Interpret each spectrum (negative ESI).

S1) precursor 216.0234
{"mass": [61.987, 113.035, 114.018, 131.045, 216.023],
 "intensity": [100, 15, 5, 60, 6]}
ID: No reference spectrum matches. No formula scored well. By mass alone: 114.018 C4H4NO3-, 113.035 C4H5N2O2-. Retention time: 8.6 min. CE 30.

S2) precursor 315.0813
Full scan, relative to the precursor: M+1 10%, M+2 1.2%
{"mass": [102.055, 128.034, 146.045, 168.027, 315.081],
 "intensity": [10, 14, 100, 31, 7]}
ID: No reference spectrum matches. Tentative formulas, best first: C12H15N2O8- (score 0.12, explains 95%). By mass alone: 128.034 C5H6NO3-, 102.055 C4H8NO2-. Retention time: 8.7 min. CE 30.

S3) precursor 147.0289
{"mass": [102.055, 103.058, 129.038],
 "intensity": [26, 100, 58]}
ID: The ion is C5H7O5-. Some main peaks are unassigned, so the spectrum may be mixed. The spectrum may be mixed. Retention time: 8.7 min. CE 30.

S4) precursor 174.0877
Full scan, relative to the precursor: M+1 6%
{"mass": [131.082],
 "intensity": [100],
 "ann": ["C5H11N2O2- (HNCO lost)"]}
ID: Likely formula C6H13N3O3 ([M-H]-, ion C6H12N3O3-). This scan alone may not settle the call. Confidence 0.90. Retention time: 8.7 min. CE 30.
Candidates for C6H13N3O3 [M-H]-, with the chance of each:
- Citrulline, NC(=O)NCCCC(N)C(=O)O 13%
- 5-amino-2-(carbamoylamino)pentanoic acid, NCCCC(NC(N)=O)C(=O)O 3%
- other 84%

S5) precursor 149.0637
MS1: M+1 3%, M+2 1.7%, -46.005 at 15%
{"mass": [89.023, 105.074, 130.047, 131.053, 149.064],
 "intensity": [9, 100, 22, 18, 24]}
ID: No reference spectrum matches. Tentative formulas, best first: C6H13O2S- (score 0.75, explains 67%). If C6H13O2S-: fragments: 131.053 C6H11OS-, 105.074 C5H13S-. Precursor loses H2O to 131.053, CO2 to 105.074. Retention time: 8.7 min. CE 30.

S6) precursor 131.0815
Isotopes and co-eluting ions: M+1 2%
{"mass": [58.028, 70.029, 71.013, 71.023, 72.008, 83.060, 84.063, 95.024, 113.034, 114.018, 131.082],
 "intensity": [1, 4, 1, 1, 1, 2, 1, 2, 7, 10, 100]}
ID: The ion is C5H11N2O2-. Retention time: 8.7 min. CE 30.

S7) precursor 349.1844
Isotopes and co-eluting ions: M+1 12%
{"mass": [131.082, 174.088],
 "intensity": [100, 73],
 "ann": ["C5H11N2O2-", "C6H12N3O3-"]}
ID: Tentative composition C12H25N6O6-. Confidence 0.89. Retention time: 8.7 min. CE 30.

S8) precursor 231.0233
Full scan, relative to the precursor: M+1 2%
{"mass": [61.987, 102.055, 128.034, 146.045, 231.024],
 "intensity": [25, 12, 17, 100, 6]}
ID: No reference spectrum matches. No formula scored well. By mass alone: 128.034 C5H6NO3-. Retention time: 8.8 min. CE 30.

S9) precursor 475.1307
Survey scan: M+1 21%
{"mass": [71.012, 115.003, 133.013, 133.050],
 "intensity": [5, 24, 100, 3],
 "ann": ["C3H3O2-", "C4H3O4-", "C4H5O5-", ""]}
ID: Tentative composition C16H27O16-. Confidence 0.51. Retention time: 8.9 min. CE 30.

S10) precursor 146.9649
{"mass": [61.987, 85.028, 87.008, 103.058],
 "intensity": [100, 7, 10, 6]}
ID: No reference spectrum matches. No formula scored well. Retention time: 8.9 min. CE 30.

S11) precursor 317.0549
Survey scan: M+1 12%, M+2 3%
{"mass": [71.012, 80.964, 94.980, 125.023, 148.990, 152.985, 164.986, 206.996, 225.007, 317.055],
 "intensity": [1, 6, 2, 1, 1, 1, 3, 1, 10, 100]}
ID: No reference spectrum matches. Tentative formulas, best first: C10H13N4O6S- (score 0.21, explains 100%). By mass alone: 71.012 C3H3O2-. Retention time: 8.9 min. CE 30.

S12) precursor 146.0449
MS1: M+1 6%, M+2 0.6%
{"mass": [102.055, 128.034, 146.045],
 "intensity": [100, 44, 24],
 "ann": ["C4H8NO2- (CO2 lost)", "C5H6NO3- (H2O lost)", "C5H8NO4- precursor"]}
ID: [M-H]- of C5H9NO4: glutamic acid, NC(CCC(=O)O)C(=O)O. Confidence 0.96. Retention time: 8.9 min. CE 30.
Candidates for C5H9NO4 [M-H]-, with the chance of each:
- glutamic acid, NC(CCC(=O)O)C(=O)O 96%
- other 4%

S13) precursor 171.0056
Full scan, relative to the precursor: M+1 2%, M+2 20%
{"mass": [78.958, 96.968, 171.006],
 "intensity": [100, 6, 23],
 "ann": ["O3P- (C3H8O3 lost)", "H2O4P- (C3H6O2 lost)", "C3H8O6P- precursor"]}
ID: Tentatively Glycerol 3-phosphate, O=P(O)(O)OCC(O)CO (C3H9O6P, [M-H]-). Confidence 0.53. Retention time: 8.9 min. CE 30.
Candidates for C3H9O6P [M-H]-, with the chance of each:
- Glycerol 3-phosphate, O=P(O)(O)OCC(O)CO 53%
- Glycerol 2-phosphate, O=P(O)(O)OC(CO)CO 23%
- other 24%

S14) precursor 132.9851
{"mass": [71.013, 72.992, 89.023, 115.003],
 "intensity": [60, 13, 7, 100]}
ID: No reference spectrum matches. No formula scored well. The spectrum may be mixed. Retention time: 8.9 min. CE 30.

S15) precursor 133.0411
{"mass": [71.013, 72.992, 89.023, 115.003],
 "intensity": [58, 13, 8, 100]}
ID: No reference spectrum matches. No formula scored well. The spectrum may be mixed. Retention time: 8.9 min. CE 30.

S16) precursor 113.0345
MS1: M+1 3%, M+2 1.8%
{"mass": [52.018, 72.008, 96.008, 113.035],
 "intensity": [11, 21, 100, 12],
 "ann": ["C3H2N- (CH3NO2 lost)", "C2H2NO2- (C2H3N lost)", "C4H2NO2- (NH3 lost)", "C4H5N2O2- precursor"]}
ID: Likely formula C4H6N2O2 ([M-H]-, ion C4H5N2O2-). Confidence 0.79. Retention time: 9.1 min. CE 30.
Candidates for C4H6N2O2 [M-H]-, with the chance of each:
- 3-Cyanoalanine, N#CCC(N)C(=O)O 14%
- muscimol, NCc1cc(=O)[nH]o1 9%
- 3-amino-5-hydroxy-3,4-dihydropyrrol-2-one, NC1CC(O)=NC1=O 7%
- 2,5-Diketopiperazine, OC1=NCC(O)=NC1 6%
- N#CCC(O)C(N)=O (in silico) 3%
- other 61%

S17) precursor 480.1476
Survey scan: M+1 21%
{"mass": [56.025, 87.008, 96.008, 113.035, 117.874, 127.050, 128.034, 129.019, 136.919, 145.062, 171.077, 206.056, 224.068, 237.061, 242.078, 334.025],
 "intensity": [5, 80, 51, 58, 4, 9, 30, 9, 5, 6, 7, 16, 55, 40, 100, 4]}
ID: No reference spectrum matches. Tentative formulas, best first: C17H26N3O13- (score 0.16, explains 88%). By mass alone: 129.019 C5H5O4-, 128.034 C5H6NO3-, 96.008 C4H2NO2-, 87.008 C3H3O3-. Retention time: 9.1 min. CE 30.

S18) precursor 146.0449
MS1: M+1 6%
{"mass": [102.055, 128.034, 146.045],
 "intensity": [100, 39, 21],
 "ann": ["C4H8NO2- (CO2 lost)", "C5H6NO3- (H2O lost)", "C5H8NO4- precursor"]}
ID: [M-H]- of C5H9NO4: glutamic acid, NC(CCC(=O)O)C(=O)O. Confidence 0.96. Retention time: 9.1 min. CE 30.
Candidates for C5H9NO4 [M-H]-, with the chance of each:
- glutamic acid, NC(CCC(=O)O)C(=O)O 96%
- other 4%

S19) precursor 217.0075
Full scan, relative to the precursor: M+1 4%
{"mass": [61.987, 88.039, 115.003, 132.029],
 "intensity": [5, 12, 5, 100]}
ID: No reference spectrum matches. No formula scored well. By mass alone: 115.003 C4H3O4-. Retention time: 9.1 min. CE 30.

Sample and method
Organism or sample type: Arabidopsis thaliana
Instrument: Thermo Q Exactive HF hybrid Orbitrap
Method: HILIC amide, negative mode
Material: plant tissue
Study: Arabidopsis Nit1 knockout metabolomics
Accession: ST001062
